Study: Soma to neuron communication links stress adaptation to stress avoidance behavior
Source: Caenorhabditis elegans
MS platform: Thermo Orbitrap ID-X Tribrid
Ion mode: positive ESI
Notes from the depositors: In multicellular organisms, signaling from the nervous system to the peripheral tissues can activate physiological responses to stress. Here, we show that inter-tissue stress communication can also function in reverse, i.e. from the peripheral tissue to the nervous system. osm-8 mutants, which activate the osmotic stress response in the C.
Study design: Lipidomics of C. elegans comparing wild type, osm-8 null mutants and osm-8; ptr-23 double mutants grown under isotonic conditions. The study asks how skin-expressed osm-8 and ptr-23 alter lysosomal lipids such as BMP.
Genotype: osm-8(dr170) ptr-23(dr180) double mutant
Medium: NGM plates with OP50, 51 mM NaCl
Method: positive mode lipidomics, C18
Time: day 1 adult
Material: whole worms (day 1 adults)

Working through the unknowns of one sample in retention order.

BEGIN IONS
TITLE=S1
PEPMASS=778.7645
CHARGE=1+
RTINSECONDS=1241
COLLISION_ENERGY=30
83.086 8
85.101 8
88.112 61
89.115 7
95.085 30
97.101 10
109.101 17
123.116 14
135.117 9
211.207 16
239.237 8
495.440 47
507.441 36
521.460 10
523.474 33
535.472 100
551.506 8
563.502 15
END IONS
Ion formula probably C50H100NO4+. This scan alone may not settle the call.

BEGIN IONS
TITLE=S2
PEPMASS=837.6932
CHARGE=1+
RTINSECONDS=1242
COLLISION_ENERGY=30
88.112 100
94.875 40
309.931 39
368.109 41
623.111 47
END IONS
Composition C52H94NaO6+; not identified further. This scan alone may not settle the call. Some main peaks are unassigned, so the spectrum may be mixed.

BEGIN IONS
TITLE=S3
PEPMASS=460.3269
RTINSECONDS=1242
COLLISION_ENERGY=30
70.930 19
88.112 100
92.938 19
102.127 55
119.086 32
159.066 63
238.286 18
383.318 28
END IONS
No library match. No confident formula. Low-mass fragments fit 119.086 C9H11+, 102.127 C6H16N+, 88.112 C5H14N+. The spectrum may be mixed.

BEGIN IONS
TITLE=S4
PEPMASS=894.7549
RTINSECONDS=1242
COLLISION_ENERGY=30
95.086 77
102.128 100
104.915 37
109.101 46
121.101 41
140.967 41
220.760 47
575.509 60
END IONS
Assigned ions: 109.101 C8H13+, 95.086 C7H11+. Ion formula probably C57H100NO6+. Confidence 0.78.

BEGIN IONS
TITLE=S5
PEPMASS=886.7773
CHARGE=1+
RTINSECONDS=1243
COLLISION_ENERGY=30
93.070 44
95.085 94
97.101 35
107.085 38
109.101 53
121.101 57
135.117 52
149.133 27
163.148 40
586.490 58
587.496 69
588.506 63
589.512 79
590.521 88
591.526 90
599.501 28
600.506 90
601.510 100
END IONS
Ion formula probably C56H102NO6+. The selected precursor is its M+2 isotope peak.

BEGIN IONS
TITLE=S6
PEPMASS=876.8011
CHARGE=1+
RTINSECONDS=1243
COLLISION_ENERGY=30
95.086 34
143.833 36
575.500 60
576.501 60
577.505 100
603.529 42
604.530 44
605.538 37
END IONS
Fragments: 604.530 C38H70NO4+, 95.086 C7H11+. Ion formula probably C55H106NO6+. Likely class: Glycerolipids. Confidence 0.89.

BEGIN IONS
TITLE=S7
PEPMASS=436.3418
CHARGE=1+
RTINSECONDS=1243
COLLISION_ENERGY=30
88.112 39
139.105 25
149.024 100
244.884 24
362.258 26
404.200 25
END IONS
Ion formula probably C26H46NO4+. Likely class: Benzene and substituted derivatives. Confidence 0.71.

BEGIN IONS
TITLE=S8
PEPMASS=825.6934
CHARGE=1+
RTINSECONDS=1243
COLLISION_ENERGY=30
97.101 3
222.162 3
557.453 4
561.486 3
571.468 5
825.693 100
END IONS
Likely formula C51H94O6 ([M+Na]+, ion C51H94NaO6+). Likely class: Glycerolipids. This scan alone may not settle the call. Confidence 0.90.

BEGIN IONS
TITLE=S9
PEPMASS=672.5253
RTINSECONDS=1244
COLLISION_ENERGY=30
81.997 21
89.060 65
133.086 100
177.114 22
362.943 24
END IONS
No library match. No confident formula. Low-mass fragments fit 133.086 C6H13O3+, 89.060 C4H9O2+. Commonly read as 133.086 (polyethylene glycol unit), 89.060 (polyethylene glycol unit), though other structures fit.

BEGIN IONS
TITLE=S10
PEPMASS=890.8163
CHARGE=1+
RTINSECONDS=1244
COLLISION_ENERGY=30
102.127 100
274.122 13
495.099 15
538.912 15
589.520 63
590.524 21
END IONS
Ion formula probably C56H108NO6+.

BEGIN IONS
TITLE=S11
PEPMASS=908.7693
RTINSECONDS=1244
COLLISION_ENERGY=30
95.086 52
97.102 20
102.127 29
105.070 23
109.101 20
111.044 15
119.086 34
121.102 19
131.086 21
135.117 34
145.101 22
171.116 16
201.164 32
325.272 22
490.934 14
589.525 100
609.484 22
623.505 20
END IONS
Fragments: 119.086 C9H11+, 95.086 C7H11+. Composition C58H102NO6+; not identified further. Likely class: Glycerolipids. Confidence 0.98.

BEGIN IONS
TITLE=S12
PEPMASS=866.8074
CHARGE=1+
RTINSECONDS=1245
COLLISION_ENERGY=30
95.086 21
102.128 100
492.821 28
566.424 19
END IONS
Ion formula probably C54H106NO6+. The selected precursor is its M+2 isotope peak. Confidence 0.61.

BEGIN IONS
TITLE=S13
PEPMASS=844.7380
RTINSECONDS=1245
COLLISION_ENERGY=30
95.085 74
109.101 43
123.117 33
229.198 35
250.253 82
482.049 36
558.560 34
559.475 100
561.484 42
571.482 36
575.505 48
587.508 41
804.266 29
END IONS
Main product ions: 250.253 C17H32N+, 109.101 C8H13+, 95.085 C7H11+. Ion formula probably C53H98NO6+.

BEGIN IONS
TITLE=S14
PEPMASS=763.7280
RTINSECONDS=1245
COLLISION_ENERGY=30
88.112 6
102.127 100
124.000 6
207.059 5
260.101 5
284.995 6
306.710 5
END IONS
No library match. No confident formula. Low-mass fragments fit 102.127 C6H16N+, 88.112 C5H14N+.

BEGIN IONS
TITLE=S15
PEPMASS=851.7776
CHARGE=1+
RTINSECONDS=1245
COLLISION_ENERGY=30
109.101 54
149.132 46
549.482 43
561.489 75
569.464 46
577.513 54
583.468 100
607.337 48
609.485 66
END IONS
Ion formula probably C52H103N2O6+. Another ion of the same compound would help confirm this. Confidence 0.80. The spectrum may be mixed.
